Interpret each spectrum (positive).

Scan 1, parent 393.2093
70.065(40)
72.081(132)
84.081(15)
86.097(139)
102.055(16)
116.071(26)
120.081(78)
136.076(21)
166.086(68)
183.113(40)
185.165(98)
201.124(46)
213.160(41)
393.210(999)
By mass alone: 136.076 C8H10NO+, 120.081 C8H10N+, 116.071 C5H10NO2+, 102.055 C4H8NO2+, 86.097 C5H12N+, 84.081 C5H10N+, 72.081 C4H10N+, 70.065 C4H8N+. Often a marker: 136.076 (tyrosine immonium), 120.081 (phenylalanine immonium), 86.097 (leucine or isoleucine immonium); isomers are possible. No confident formula. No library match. Retention 143 s.

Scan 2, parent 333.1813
70.065(58) C4H8N+
72.081(73) C4H10N+
81.034(56) C5H5O+
86.097(289) C5H12N+
101.060(64) C5H9O2+
120.081(66) C8H10N+
133.076(69) C8H9N2+
173.129(582) C8H17N2O2+ (loss of C10H8O2)
174.132(118)
201.124(102) C9H17N2O3+ (loss of C9H8O)
233.129(195) C13H17N2O2+ (loss of C5H8O2)
289.119(60) C15H17N2O4+ (loss of C3H8)
317.124(191)
333.181(999) precursor
Ion formula probably C18H25N2O4+. This ion alone may not settle the call. Retention 145 s.

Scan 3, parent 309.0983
55.055(31)
69.070(226) C5H9+
81.034(56) C5H5O+
86.097(30)
111.044(62) C6H7O2+ (loss of C9H10O5)
129.055(191) C6H9O3+ (loss of C9H8O4)
139.039(999) C7H7O3+ (loss of C8H10O4)
140.043(83)
163.039(91) C9H7O3+ (loss of C6H10O4)
181.050(866) C9H9O4+ (loss of C6H8O3)
182.053(93)
209.129(43)
Ion formula probably C15H17O7+. This ion alone may not settle the call. Retention 146 s.

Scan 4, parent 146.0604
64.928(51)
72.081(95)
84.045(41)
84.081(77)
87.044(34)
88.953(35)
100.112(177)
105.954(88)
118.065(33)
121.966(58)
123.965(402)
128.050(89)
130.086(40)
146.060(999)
Ion formula probably C9H8NO+. Retention 146 s.

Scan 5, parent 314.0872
131.034(49) C5H7O4+ (loss of C8H9NO4)
148.040(118) C8H6NO2+ (loss of C5H10O6)
166.050(999) C8H8NO3+ (loss of C5H8O5)
166.086(45) C9H12NO2+ (loss of C4H4O6)
167.053(91)
180.066(50) C9H10NO3+ (loss of C4H6O5)
236.055(31)
296.092(61)
314.087(148) precursor
Tentatively CC(O)(CC(Nc1cc(C(=O)O)ccc1O)C(=O)O)C(=O)O or a related isomer (C13H15NO8, [M+H]+). Class: Carboxylic acids and derivatives. Retention 146 s.
Candidates for C13H15NO8 [M+H]+, with the chance of each: 0.37 CC(O)(CC(Nc1cc(C(=O)O)ccc1O)C(=O)O)C(=O)O; 0.63 other

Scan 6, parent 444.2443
70.065(356)
72.081(239)
81.034(172) C5H5O+
84.081(169)
86.097(999)
87.044(242) C4H7O2+
99.044(210) C5H7O2+
103.039(971) C4H7O3+
111.044(169) C6H7O2+
120.081(181)
147.065(181) C6H11O4+
155.070(657) C8H11O3+
173.081(248) C8H13O4+
215.139(176)
Ion formula probably C18H38NO11+. Class: Carboxylic acids and derivatives. Retention 147 s.

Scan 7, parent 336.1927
70.065(159) C4H8N+
72.081(681) C4H10N+
81.034(130) C5H5O+
84.081(133) C5H10N+
86.097(222) C5H12N+
120.081(273) C8H10N+
139.039(109) C7H7O3+ (loss of C10H19N3O)
143.118(999) C7H15N2O+ (loss of C10H11NO3)
144.122(97)
166.086(199) C9H12NO2+ (loss of C8H14N2O2)
171.113(276) C8H15N2O2+ (loss of C9H11NO2)
235.108(105) C12H15N2O3+ (loss of C5H11NO)
317.125(172)
318.130(112)
Tentatively Ala-Val-Phe, CC(N)C(=O)NC(C(=O)NC(Cc1ccccc1)C(=O)O)C(C)C or a related isomer (C17H25N3O4, [M+H]+). Class: Polypeptides. Retention 147 s.
Candidates for C17H25N3O4 [M+H]+, with the chance of each: 0.25 Ala-Val-Phe, CC(N)C(=O)NC(C(=O)NC(Cc1ccccc1)C(=O)O)C(C)C; 0.07 Val-Ala-Phe, CC(NC(=O)C(N)C(C)C)C(=O)NC(Cc1ccccc1)C(=O)O; 0.68 other

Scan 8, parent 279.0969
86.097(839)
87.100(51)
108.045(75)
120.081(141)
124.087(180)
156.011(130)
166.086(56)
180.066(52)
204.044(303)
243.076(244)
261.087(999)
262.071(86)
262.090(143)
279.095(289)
Ion formula probably C13H15N2O5+. This scan alone may not settle the call. Retention 148 s.

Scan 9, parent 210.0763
57.034(89) C3H5O+ (loss of C7H7NO3)
108.044(71) C6H6NO+ (loss of C4H6O3)
110.060(49) C6H8NO+ (loss of C4H4O3)
136.040(908) C7H6NO2+ (loss of C3H6O2)
137.043(74)
154.050(114) C7H8NO3+ (*Nc1ccc(O)c(C(=O)O)c1)
166.086(61) C9H12NO2+ (loss of CO2)
192.066(999) C10H10NO3+ (loss of H2O)
193.069(121)
210.076(920) precursor
[M+H]+ of C10H11NO4, probably 2-hydroxy-5-(propanoylamino)benzoic acid, CCC(=O)Nc1ccc(O)c(C(=O)O)c1. Class: Benzene and substituted derivatives. Retention 149 s.
Candidates for C10H11NO4 [M+H]+, with the chance of each: 0.75 2-hydroxy-5-(propanoylamino)benzoic acid, CCC(=O)Nc1ccc(O)c(C(=O)O)c1; 0.05 5-amino-2-hydroxy-3-propanoylbenzoic acid, CCC(=O)c1cc(N)cc(C(=O)O)c1O; 0.20 other

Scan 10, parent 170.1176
82.065(113) C5H8N+ (loss of C4H8O2)
85.065(152) C5H9O+ (loss of C4H7NO)
93.070(104) C7H9+ (loss of C2H7NO2)
95.086(407) C7H11+ (loss of C2H5NO2)
97.065(91) C6H9O+ (loss of C3H7NO)
100.112(99) C6H14N+ (loss of C3H2O2)
110.060(429) C6H8NO+ (loss of C3H8O)
110.097(462) C7H12N+ (loss of C2H4O2)
113.096(93) C7H13O+ (loss of C2H3NO)
127.112(162) C8H15O+ (loss of HNCO)
138.092(999) C8H12NO+ (loss of CH4O)
139.095(93)
140.107(372) C8H14NO+ (loss of CH2O)
170.118(591) precursor
Likely formula C9H15NO2 ([M+H]+, ion C9H16NO2+). Retention 150 s.

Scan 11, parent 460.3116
70.065(56)
72.081(32)
84.081(34)
86.097(130)
87.044(51) C4H7O2+
89.060(999) C4H9O2+
90.063(39)
133.086(768) C6H13O3+
134.090(48)
177.112(201) C8H17O4+
221.138(44) C10H21O5+
415.254(185) C18H39O10+ (loss of C2H7N)
416.257(35)
460.312(46) precursor
Tentatively PEG-10EO, CCOCCOCCOCCOCCOCCOCCOCCOCCOCCO (C20H42O10, [M+NH4]+). Class: Organooxygen compounds. Retention 150 s.
Candidates for C20H42O10 [M+NH4]+, with the chance of each: 0.54 PEG-10EO, CCOCCOCCOCCOCCOCCOCCOCCOCCOCCO; 0.46 other

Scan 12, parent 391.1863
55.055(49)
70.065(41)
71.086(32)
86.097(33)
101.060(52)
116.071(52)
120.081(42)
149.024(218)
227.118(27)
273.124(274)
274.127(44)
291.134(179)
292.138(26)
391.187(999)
Candidate ion formulas, none certain: C20H27N2O6+, score 0.74. If C20H27N2O6+: peaks explained: 291.134 C15H19N2O4+, 273.124 C15H17N2O3+, 227.118 C14H15N2O+, 149.024 C8H5O3+, 120.081 C8H10N+, 116.071 C5H10NO2+, 101.060 C5H9O2+, 86.097 C5H12N+, 71.086 C5H11+, 70.065 C4H8N+, 55.055 C4H7+. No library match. Retention 151 s.

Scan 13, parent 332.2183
60.045(51) C2H6NO+
86.097(366) C5H12N+
87.055(86) C3H7N2O+
116.071(37)
120.081(34)
128.107(42) C7H14NO+
132.102(73) C6H14NO2+
173.129(999) C8H17N2O2+ (loss of C7H13NO3)
174.132(87)
201.124(207) C9H17N2O3+ (loss of C6H13NO2)
315.135(33)
Tentatively Ser-Ile-Leu, CCC(C)C(NC(=O)C(N)CO)C(=O)NC(CC(C)C)C(=O)O or a related isomer (C15H29N3O5, [M+H]+). Class: Carboxylic acids and derivatives. Retention 152 s.
Candidates for C15H29N3O5 [M+H]+, with the chance of each: 0.16 Ser-Ile-Ile, CCC(C)C(NC(=O)C(NC(=O)C(N)CO)C(C)CC)C(=O)O; 0.10 Ser-Ile-Leu, CCC(C)C(NC(=O)C(N)CO)C(=O)NC(CC(C)C)C(=O)O; 0.04 Ser-Leu-Leu, CC(C)CC(NC(=O)C(CC(C)C)NC(=O)C(N)CO)C(=O)O; 0.04 Ser-Leu-Ile, CCC(C)C(NC(=O)C(CC(C)C)NC(=O)C(N)CO)C(=O)O; 0.66 other

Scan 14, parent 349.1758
55.055(35) C4H7+
70.065(20) C4H8N+
72.081(14) C4H10N+
81.034(24) C5H5O+
83.049(14) C5H7O+
84.081(15) C5H10N+
86.097(31) C5H12N+
101.060(35) C5H9O2+
114.066(19)
140.144(14) C9H18N+
149.071(25) C8H9N2O+
249.124(248) C13H17N2O3+ (loss of C5H8O2)
250.127(34)
349.176(999) precursor
Ion formula probably C18H25N2O5+. This scan alone may not settle the call. Retention 152 s.

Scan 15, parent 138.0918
55.055(161) C4H7+ (loss of C4H5NO)
56.965(269)
81.070(156) C6H9+ (loss of C2H3NO)
82.065(277) C5H8N+ (loss of C3H4O)
83.086(116) C6H11+ (loss of C2HNO)
93.070(160) C7H9+ (loss of CH3NO)
95.060(153)
95.086(163) C7H11+ (loss of HNCO)
96.045(125) C5H6NO+ (loss of C3H6)
110.060(259) C6H8NO+ (loss of C2H4)
110.097(782) C7H12N+ (loss of CO)
111.968(155)
113.964(145)
138.092(999) precursor
Ion formula probably C8H12NO+. Retention 152 s.

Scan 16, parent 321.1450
70.065(75) C4H8N+
81.034(58) C5H5O+
86.097(95) C5H12N+
116.071(97) C5H10NO2+
122.060(416) C7H8NO+ (loss of C9H13NO4)
136.076(999) C8H10NO+ (loss of C8H11NO4)
137.079(85)
150.055(631) C8H8NO2+ (loss of C8H13NO3)
151.058(56)
164.071(230) C9H10NO2+ (loss of C7H11NO3)
168.066(105) C8H10NO3+ (loss of C8H11NO2)
178.087(49) C10H12NO2+ (loss of C6H9NO3)
182.082(168) C9H12NO3+ (loss of C7H9NO2)
321.144(55) precursor
Ion formula probably C16H21N2O5+. The call may need more than this one scan. Retention 153 s.

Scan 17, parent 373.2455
84.045(108) C4H6NO+
84.081(66) C5H10N+
86.097(999) C5H12N+
87.100(42)
102.055(82) C4H8NO2+
129.066(72) C5H9N2O2+
132.102(532) C6H14NO2+
141.066(43) C6H9N2O2+
196.145(102) C10H18N3O+ (loss of C7H15NO4)
197.129(325) C10H17N2O2+ (loss of C7H16N2O3)
215.139(378) C10H19N2O3+ (loss of C7H14N2O2)
225.123(75) C11H17N2O3+ (loss of C6H16N2O2)
243.134(133) C11H19N2O4+ (loss of C6H14N2O)
355.234(50) C17H31N4O4+ (loss of H2O)
Tentatively Gln-Leu-Ile, CCC(C)C(NC(=O)C(CC(C)C)NC(=O)C(N)CCC(N)=O)C(=O)O or a related isomer (C17H32N4O5, [M+H]+). Class: Carboxylic acids and derivatives. Retention 153 s.

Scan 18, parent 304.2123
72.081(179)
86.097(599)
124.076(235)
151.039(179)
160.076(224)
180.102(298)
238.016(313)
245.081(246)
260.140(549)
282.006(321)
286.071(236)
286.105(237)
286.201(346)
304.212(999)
The ion is C15H30NO5+. This scan alone may not settle the call. Retention 153 s.

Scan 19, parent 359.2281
70.065(79) C4H8N+
86.097(999) C5H12N+
87.100(53)
88.039(60) C3H6NO2+
132.102(113) C6H14NO2+
141.103(128) C7H13N2O+
155.118(175) C8H15N2O+
156.102(80) C8H14NO2+
166.087(53) C9H12NO2+ (loss of C7H19N3O3)
183.113(227) C9H15N2O2+ (loss of C7H16N2O3)
200.140(781) C9H18N3O2+ (loss of C7H13NO3)
201.124(909) C9H17N2O3+ (loss of C7H14N2O2)
228.134(138) C10H18N3O3+ (loss of C6H13NO2)
229.118(142) C10H17N2O4+ (loss of C6H14N2O)
Tentatively Asn-Leu-Ile, CCC(C)C(NC(=O)C(CC(C)C)NC(=O)C(N)CC(N)=O)C(=O)O or a related isomer (C16H30N4O5, [M+H]+). Class: Polypeptides. Retention 154 s.

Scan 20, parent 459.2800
87.044(87) C4H7O2+
89.060(999) C4H9O2+ (*CCOCCO)
90.063(41)
103.039(248) C4H7O3+
133.086(510) C6H13O3+ (*CCOCCOCCO)
134.090(32)
177.112(85) C8H17O4+ (*CCOCCOCCOCCO)
[M+H]+ of C20H42O11, probably decaethylene glycol, OCCOCCOCCOCCOCCOCCOCCOCCOCCOCCO. Class: Organooxygen compounds. Retention 154 s.
Candidates for C20H42O11 [M+H]+, with the chance of each: 0.79 decaethylene glycol, OCCOCCOCCOCCOCCOCCOCCOCCOCCOCCO; 0.21 other

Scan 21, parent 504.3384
86.097(49)
87.044(84) C4H7O2+
89.060(999) C4H9O2+
90.063(41)
131.071(37)
133.086(725) C6H13O3+
134.090(42)
177.112(172) C8H17O4+
459.280(76) C20H43O11+ (loss of C2H7N)
Tentatively CCOCCOCCOCCOCCOCCOCCOCCOCCOCCOCCO (C22H46O11, [M+NH4]+). Class: Organooxygen compounds. Retention 155 s.
Candidates for C22H46O11 [M+NH4]+, with the chance of each: 0.63 CCOCCOCCOCCOCCOCCOCCOCCOCCOCCOCCO; 0.03 OCCOCCOCCOCCOCCCCOCCOCCOCCOCCOCCO; 0.34 other

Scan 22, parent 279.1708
81.034(75) C5H5O+ (loss of C10H18N2O2)
86.097(999) C5H12N+ (loss of C10H11NO3)
97.028(66) C5H5O2+ (loss of C10H18N2O)
120.081(386) C8H10N+ (loss of C7H13NO3)
124.087(89)
166.086(149) C9H12NO2+ (loss of C6H11NO)
177.066(112) C9H9N2O2+ (loss of C6H14O)
204.044(148)
217.086(66)
234.113(99) C13H16NO3+ (loss of C2H7N)
236.055(117)
261.087(246)
262.107(140)
279.169(131) precursor
Tentatively H-Leu-Phe-OH, CC(C)CC(N)C(=O)NC(Cc1ccccc1)C(=O)O or a related isomer (C15H22N2O3, [M+H]+). Class: Carboxylic acids and derivatives. Retention 157 s.
Candidates for C15H22N2O3 [M+H]+, with the chance of each: 0.14 H-Leu-Phe-OH, CC(C)CC(N)C(=O)NC(Cc1ccccc1)C(=O)O; 0.86 other

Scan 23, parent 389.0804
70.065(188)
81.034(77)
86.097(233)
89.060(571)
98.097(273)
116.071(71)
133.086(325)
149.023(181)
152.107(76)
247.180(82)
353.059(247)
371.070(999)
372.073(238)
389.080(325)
Mass differences fit H2O to 371.070, 2 H2O to 353.059. Candidate ion formulas, none certain: C18H17N2O6S+, score 0.83. The first would be C18H16N2O6S as [M+H]+. If C18H17N2O6S+: fragments: 371.070 C18H15N2O5S+, 353.059 C18H13N2O4S+, 149.023 C8H5O3+, 116.071 C5H10NO2+, 89.060 C4H9O2+, 81.034 C5H5O+, 70.065 C4H8N+. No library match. Retention 157 s.

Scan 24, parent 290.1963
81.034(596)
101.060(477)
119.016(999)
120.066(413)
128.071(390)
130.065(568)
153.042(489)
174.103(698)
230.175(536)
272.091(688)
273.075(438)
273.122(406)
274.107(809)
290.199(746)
Ion formula probably C14H28NO5+. This scan alone may not settle the call. Retention 157 s.

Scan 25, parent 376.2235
70.065(256) C4H8N+
84.081(137) C5H10N+
86.097(602) C5H12N+
116.071(663) C5H10NO2+
120.081(529) C8H10N+
177.055(128) C10H9O3+ (loss of C10H21N3O)
177.091(259) C11H13O2+ (loss of C9H17N3O2)
205.086(334) C12H13O3+ (loss of C8H17N3O)
223.097(948) C12H15O4+ (loss of C8H15N3)
224.100(131)
233.165(999) C14H21N2O+ (loss of C6H9NO3)
234.169(161)
279.171(143) C15H23N2O3+ (loss of C5H7NO)
376.223(643) precursor
Likely formula C20H29N3O4 ([M+H]+, ion C20H30N3O4+). Retention 158 s.
Candidates for C20H29N3O4 [M+H]+, with the chance of each: 0.05 Phe-Ile-Pro, CCC(C)C(NC(=O)C(N)Cc1ccccc1)C(=O)N1CCCC1C(=O)O; 0.04 Leu-Phe-Pro, CC(C)CC(N)C(=O)NC(Cc1ccccc1)C(=O)N1CCCC1C(=O)O; 0.04 Phe-Leu-Pro, CC(C)CC(NC(=O)C(N)Cc1ccccc1)C(=O)N1CCCC1C(=O)O; 0.04 Ile-Phe-Pro, CCC(C)C(N)C(=O)NC(Cc1ccccc1)C(=O)N1CCCC1C(=O)O; 0.83 other

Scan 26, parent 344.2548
69.070(174) C5H9+
70.065(63) C4H8N+
72.081(333) C4H10N+
86.097(999) C5H12N+
89.060(48)
120.081(65) C8H10N+
153.066(68) C7H9N2O2+ (loss of C10H25NO2)
164.034(102) C8H6NO3+ (loss of C9H28N2O)
185.165(576) C10H21N2O+ (loss of C7H13NO3)
186.168(62)
189.103(73) C11H13N2O+ (loss of C6H21NO3)
213.160(229) C11H21N2O2+ (loss of C6H13NO2)
231.170(61) C11H23N2O3+ (loss of C6H11NO)
235.108(67)
Tentatively Val-Leu-Ile, CCC(C)C(NC(=O)C(CC(C)C)NC(=O)C(N)C(C)C)C(=O)O or a related isomer (C17H33N3O4, [M+H]+). Class: Polypeptides. Retention 158 s.
Candidates for C17H33N3O4 [M+H]+, with the chance of each: 0.06 Val-Ile-Ile, CCC(C)C(NC(=O)C(NC(=O)C(N)C(C)C)C(C)CC)C(=O)O; 0.04 Val-Ile-Leu, CCC(C)C(NC(=O)C(N)C(C)C)C(=O)NC(CC(C)C)C(=O)O; 0.03 Val-Leu-Ile, CCC(C)C(NC(=O)C(CC(C)C)NC(=O)C(N)C(C)C)C(=O)O; 0.87 other

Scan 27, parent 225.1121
91.054(127) C7H7+ (loss of C5H10O4)
119.086(999) C9H11+ (loss of C3H6O4)
120.089(99)
133.102(241) C10H13+ (loss of C2H4O4)
137.096(280) C9H13O+ (loss of C3H4O3)
148.076(112)
161.096(335) C11H13O+ (loss of CH2O2 + H2O)
164.107(349)
165.091(316) C10H13O2+ (loss of C2H4O2)
179.107(463) C11H15O2+ (loss of CH2O2)
182.118(206)
189.091(90) C12H13O2+ (loss of 2 H2O)
190.087(88)
208.097(119)
Likely formula C12H16O4 ([M+H]+, ion C12H17O4+). Retention 159 s.

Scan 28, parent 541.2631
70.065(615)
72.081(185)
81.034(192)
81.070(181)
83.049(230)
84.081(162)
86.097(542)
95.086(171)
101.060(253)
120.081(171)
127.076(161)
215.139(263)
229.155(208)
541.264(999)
By mass alone: 127.076 C7H11O2+, 120.081 C8H10N+, 101.060 C5H9O2+, 95.086 C7H11+, 86.097 C5H12N+, 84.081 C5H10N+, 83.049 C5H7O+, 81.070 C6H9+, 81.034 C5H5O+, 72.081 C4H10N+, 70.065 C4H8N+. Often a marker: 120.081 (phenylalanine immonium), 86.097 (leucine or isoleucine immonium), 84.081 (lysine or pipecolate immonium); isomers are possible. No confident formula. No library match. Retention 160 s.

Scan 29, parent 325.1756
55.055(34)
69.070(49) C5H9+
81.034(31)
83.086(40) C6H11+
126.092(84) C7H12NO+ (loss of C9H13NO4)
136.076(97) C8H10NO+ (loss of C8H15NO4)
164.071(999) C9H10NO2+ (loss of C7H15NO3)
165.074(113)
182.082(698) C9H12NO3+ (loss of C7H13NO2)
183.085(77)
325.176(62) precursor
Ion formula probably C16H25N2O5+. The call may need more than this one scan. Retention 160 s.

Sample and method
Species: Homo sapiens
Mass spectrometer: Q Exactive
Study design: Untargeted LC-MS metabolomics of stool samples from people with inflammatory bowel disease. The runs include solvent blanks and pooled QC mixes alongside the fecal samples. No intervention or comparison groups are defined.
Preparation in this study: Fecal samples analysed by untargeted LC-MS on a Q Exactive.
Material: feces
Clinical group: inflammatory bowel disease
Data set: IBD Stool Samples Metabolomics
Tags: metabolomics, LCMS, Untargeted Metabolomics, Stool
